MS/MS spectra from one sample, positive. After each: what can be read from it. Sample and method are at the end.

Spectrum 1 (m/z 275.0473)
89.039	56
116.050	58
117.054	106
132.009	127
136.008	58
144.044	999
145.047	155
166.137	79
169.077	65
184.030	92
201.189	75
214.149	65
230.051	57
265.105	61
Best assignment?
Fragment formulas: 144.044 C9H6NO+, 116.050 C8H6N+, 89.039 C7H5+. Best ion formula, uncertain: C13H11N2O3S+. Estimated probability 0.52. It comes off at 4.2 min.
Ranked candidates for C13H10N2O3S [M+H]+: 37% Indolokine A4, O=C(C1=NC(C(=O)O)CS1)c1c[nH]c2ccccc12; 63% none of these

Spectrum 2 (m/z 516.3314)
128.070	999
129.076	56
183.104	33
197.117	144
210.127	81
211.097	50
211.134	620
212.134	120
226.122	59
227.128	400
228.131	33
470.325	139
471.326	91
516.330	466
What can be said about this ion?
Losses from the precursor: CH2O2 to 470.325. By mass alone: 128.070 C6H10NO2+. It comes off at 4.5 min.

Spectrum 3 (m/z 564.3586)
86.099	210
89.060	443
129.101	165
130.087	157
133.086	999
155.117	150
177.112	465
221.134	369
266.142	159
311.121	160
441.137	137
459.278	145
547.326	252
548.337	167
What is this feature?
Likely dodecaethylene glycol, OCCOCCOCCOCCOCCOCCOCCOCCOCCOCCOCCOCCO (C24H50O13, [M+NH4]+). It comes off at 3.3 min.

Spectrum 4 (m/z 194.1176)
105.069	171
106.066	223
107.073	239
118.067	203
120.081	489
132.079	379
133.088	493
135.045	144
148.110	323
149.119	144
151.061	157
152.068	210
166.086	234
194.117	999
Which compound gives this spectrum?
Likely formula C11H15NO2 ([M+H]+, ion C11H16NO2+). Estimated probability 0.76. It comes off at 4.5 min.

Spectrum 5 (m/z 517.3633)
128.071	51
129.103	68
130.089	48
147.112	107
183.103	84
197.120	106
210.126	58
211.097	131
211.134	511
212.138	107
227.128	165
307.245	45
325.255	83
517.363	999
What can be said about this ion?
Best ion formula, uncertain: C30H49N2O5+. Estimated probability 0.54. It comes off at 4.4 min.

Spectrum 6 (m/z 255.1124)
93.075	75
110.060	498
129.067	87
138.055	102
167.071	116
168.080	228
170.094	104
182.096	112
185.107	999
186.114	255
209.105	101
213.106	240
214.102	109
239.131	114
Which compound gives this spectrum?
Assigned ions: 185.107 C12H13N2+, 168.080 C12H10N+, 110.060 C6H8NO+. Likely formula C15H14N2O2 ([M+H]+, ion C15H15N2O2+). Estimated probability 0.76. It comes off at 4.0 min.

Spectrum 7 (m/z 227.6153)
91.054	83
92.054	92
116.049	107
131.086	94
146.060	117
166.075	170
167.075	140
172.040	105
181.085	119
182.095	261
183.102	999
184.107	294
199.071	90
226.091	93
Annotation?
Not annotated. It comes off at 4.3 min.

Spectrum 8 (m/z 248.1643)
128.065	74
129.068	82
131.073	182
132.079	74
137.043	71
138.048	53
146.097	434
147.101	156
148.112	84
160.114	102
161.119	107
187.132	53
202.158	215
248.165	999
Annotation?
Likely formula C15H21NO2 ([M+H]+, ion C15H22NO2+). Estimated probability 0.84. It comes off at 3.0 min.

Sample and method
Sample origin: Mus musculus
Acquired on: impact
Extract: methanol-water (1:1)
Material: caecum tissue
Health: healthy
Method: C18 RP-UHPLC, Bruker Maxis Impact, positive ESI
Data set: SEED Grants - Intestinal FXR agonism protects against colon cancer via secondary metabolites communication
